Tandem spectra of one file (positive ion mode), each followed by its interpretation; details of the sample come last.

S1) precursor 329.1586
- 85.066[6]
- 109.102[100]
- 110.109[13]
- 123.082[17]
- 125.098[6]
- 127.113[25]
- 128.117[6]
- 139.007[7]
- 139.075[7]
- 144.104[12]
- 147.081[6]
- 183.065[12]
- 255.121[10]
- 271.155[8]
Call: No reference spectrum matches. No confident formula. Fragments with one fitting formula: 127.113 C8H15O+, 109.102 C8H13+. It comes off at 4.3 min.

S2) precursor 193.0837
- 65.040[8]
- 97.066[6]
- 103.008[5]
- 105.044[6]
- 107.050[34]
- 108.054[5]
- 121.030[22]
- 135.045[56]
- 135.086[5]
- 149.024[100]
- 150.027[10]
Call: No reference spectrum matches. No confident formula. Fragments with one fitting formula: 97.066 C6H9O+. It comes off at 4.2 min.

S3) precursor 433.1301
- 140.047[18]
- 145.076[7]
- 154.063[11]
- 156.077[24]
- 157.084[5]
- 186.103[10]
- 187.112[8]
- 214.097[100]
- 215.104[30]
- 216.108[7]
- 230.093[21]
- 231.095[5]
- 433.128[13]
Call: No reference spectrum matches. Tentative formulas, best first: C18H21N6O5S+ 0.22. Fragments with one fitting formula: 145.076 C9H9N2+. It comes off at 4.5 min.

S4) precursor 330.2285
- 81.071[7] <C6H9+>
- 91.057[7]
- 109.102[100] <C8H13+>
- 110.106[16]
- 123.042[8]
- 123.083[7]
- 127.112[23] <C8H15O+>
- 133.102[11] <C10H13+>
- 139.007[9]
- 144.103[17] <C7H14NO2+>
- 171.118[10] <C13H15+>
- 183.065[10]
- 255.121[13]
- 330.227[21] <C17H32NO5+ (precursor)>
Call: Composition C17H32NO5+; not identified further. This scan alone may not settle the call. It comes off at 4.4 min.

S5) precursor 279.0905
- 179.038[100] <C9H8ClN2+>
- 180.042[8]
- 181.035[27]
- 279.091[33] <C14H16ClN2O2+ (precursor)>
Call: C14H16ClN2O2+; most likely C14H15ClN2O2 as [M+H]+. No structure assigned. Class: Quinolines and derivatives. It comes off at 3.6 min.
Ranked candidates for C14H15ClN2O2 [M+H]+: 4-[(5-chloroquinolin-8-yl)amino]pentanoic acid, CC(CCC(=O)O)Nc1ccc(Cl)c2cccnc12: 13% | 4-[(7-chloroquinolin-4-yl)amino]pentanoic acid, CC(CCC(=O)O)Nc1ccnc2cc(Cl)ccc12: 12% | other: 75%

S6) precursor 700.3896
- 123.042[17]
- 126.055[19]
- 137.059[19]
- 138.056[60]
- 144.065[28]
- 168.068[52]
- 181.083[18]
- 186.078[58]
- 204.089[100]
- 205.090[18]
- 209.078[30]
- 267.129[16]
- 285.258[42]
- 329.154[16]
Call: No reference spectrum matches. No confident formula. Fragments with one fitting formula: 144.065 C6H10NO3+, 138.056 C7H8NO2+. It comes off at 4.8 min.

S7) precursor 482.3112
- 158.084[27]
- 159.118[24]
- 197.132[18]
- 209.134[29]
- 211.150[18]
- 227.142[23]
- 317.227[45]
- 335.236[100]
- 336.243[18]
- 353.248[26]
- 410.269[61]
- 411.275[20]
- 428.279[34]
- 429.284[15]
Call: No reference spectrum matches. No confident formula. Losses from the precursor: 3 H2O to 428.279. Fragments with one fitting formula: 159.118 C12H15+. It comes off at 4.4 min.

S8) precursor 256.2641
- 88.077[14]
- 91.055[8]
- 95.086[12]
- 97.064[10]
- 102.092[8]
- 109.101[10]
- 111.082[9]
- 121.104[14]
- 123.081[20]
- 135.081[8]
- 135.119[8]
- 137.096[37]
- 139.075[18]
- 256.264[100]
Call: C16H34NO+; most likely C16H33NO as [M+H]+. No structure assigned. It comes off at 8.2 min.

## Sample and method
Listed for the study as a whole: Homo sapiens, Vigna unguiculata
Mass spectrometer: maXis
Study design: Untargeted mass spectrometry of methanol extracts from legume (cowpea) food samples, part of a legume consumption study that also involved human urine. Samples are cowpea varieties and a few complex food samples, with blanks.
Sample metadata: extract: methanol
Data set: legume consumption untargeted MS data
Repository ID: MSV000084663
